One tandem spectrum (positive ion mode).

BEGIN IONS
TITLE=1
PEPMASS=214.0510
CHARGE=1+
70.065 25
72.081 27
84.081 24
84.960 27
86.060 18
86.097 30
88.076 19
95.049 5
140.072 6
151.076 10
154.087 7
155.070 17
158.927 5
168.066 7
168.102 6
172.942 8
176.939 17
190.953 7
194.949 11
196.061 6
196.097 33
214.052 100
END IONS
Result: Ion formula C7H13NNaO3S+; adduct and structure open. Another ion of the same compound would help confirm this. (p = 0.95). Observed at 0.6 min.
Peak assignments: 214.052 C7H13NNaO3S+ (precursor) | 140.072 C7H10NO2+ loss of H3NaOS | 95.049 C6H7O+ | 88.076 C4H10NO+ | 86.097 C5H12N+ | 86.060 C4H8NO+ | 84.081 C5H10N+ | 72.081 C4H10N+ | 70.065 C4H8N+
